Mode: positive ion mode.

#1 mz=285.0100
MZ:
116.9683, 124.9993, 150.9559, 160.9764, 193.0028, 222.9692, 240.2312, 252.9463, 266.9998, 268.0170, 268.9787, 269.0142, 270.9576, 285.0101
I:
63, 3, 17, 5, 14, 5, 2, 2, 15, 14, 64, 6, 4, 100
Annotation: Reads as inorganic or metal-containing ion. Retention 2971 s.

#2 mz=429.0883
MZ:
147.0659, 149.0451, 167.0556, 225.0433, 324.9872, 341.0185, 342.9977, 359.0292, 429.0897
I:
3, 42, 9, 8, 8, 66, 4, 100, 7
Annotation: Reads as siloxane background ion. Retention 2974 s.

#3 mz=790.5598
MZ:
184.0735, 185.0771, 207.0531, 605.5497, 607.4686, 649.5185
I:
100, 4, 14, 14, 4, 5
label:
C5H15NO4P+, -, C10H9NO4+•, C39H73O4+, -, C36H74O7P+
Annotation: Likely formula C42H80NO10P ([M+H]+, ion C42H81NO10P+). Likely class: Glycerophospholipids. Retention 3029 s.

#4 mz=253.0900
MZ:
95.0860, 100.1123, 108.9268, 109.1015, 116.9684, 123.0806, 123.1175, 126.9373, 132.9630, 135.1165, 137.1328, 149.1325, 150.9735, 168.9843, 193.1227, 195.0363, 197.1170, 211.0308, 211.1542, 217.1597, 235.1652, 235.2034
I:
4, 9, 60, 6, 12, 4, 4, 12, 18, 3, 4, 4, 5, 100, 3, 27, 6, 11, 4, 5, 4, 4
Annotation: By mass alone: 109.1015 C8H13+. No formula scored well. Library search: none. Retention 3035 s.

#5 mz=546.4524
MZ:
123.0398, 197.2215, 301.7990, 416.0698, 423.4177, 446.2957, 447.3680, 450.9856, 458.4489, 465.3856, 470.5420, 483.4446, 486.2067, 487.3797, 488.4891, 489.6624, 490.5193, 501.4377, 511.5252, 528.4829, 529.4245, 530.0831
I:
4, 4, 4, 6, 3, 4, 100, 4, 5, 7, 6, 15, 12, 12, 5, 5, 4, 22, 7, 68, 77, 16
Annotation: Ion formula probably C34H60NO4+. Retention 3066 s.

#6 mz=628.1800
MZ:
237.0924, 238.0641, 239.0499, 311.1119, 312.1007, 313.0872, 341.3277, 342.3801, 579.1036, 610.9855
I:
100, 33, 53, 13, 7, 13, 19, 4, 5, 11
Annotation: Formula candidates: C32H31NNaO11+ (68% of fragment height). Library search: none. Retention 3132 s.

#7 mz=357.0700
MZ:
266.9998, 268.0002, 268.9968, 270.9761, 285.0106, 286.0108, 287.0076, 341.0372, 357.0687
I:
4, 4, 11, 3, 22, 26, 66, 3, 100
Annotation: Reads as inorganic or metal-containing ion. This scan alone may not settle the call. Retention 3194 s.

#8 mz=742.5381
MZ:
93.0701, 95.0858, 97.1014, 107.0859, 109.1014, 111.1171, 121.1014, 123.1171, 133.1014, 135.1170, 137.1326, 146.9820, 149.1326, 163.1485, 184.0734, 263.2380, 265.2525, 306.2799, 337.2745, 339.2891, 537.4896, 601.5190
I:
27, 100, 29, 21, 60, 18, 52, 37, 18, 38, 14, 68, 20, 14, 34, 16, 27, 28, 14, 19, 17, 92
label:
C7H9+, C7H11+, C7H13+, C8H11+, C8H13+, C8H15+, C9H13+, C9H15+, C10H13+, C10H15+, C10H17+, -, C11H17+, C12H19+, C5H15NO4P+, C18H31O+, C18H33O+, C20H36NO+, C21H37O3+, C21H39O3+, C34H65O4+, C39H69O4+
Annotation: Composition C41H77NO8P+; not identified further. Likely class: Glycerophospholipids. This scan alone may not settle the call. Retention 3204 s.

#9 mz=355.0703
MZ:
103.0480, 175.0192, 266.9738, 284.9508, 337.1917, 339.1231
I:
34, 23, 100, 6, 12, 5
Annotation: Reads as siloxane background ion. This scan alone may not settle the call. Retention 3207 s.

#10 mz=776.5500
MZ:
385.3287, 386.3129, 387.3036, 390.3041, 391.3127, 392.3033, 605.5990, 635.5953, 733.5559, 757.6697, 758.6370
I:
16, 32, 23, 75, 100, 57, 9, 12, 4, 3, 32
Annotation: Ion formula probably C45H77NO7P+. The selected precursor is its M+2 isotope peak. Retention 3246 s.

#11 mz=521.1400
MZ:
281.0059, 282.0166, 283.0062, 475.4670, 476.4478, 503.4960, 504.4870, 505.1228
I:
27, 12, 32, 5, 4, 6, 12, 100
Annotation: Formula candidates: C15H31N4O12P2+ (67% of fragment height). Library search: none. Retention 3248 s.

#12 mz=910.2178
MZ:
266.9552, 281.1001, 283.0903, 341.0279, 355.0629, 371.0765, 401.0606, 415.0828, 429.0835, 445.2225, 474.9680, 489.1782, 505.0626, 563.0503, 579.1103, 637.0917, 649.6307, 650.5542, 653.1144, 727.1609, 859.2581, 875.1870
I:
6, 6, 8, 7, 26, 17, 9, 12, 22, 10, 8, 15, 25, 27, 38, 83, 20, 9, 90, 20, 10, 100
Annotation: Reads as siloxane background ion. This scan alone may not settle the call. Retention 3274 s.

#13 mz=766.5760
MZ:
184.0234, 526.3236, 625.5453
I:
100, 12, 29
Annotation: Ion formula probably C44H81NO7P+. This scan alone may not settle the call. Retention 3285 s.

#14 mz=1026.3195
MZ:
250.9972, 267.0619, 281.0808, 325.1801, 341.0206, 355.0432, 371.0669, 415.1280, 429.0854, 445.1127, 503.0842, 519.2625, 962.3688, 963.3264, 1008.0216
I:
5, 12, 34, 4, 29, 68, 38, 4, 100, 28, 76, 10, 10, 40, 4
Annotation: Ion formula probably C39H63N7O17P3S+. Retention 3326 s.
Candidates for C39H62N7O17P3S [M+H]+, with the chance of each: octadecatetraenoyl-CoA, CCC=CCC=CCC=CCC=CCCCCC(=O)SCCNC(=O)CCNC(=O)C(O)C(C)(C)COP(=O)(O)OP(=O)(O)OCC1OC(n2cnc3c(N)ncnc32)C(O)C1OP(=O)(O)O (15%); not listed (85%)

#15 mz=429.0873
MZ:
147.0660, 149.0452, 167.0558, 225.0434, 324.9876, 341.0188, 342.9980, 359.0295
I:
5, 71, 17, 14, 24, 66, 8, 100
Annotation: Reads as siloxane background ion. Retention 3343 s.

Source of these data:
Source: Mus musculus
Mass spectrometer: LTQ Orbitrap Velos
Preparation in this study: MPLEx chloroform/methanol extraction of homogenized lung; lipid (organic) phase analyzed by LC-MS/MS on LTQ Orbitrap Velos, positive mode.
Material: lung
Time: 2 days
Treatment: mock infection (PBS)
Method: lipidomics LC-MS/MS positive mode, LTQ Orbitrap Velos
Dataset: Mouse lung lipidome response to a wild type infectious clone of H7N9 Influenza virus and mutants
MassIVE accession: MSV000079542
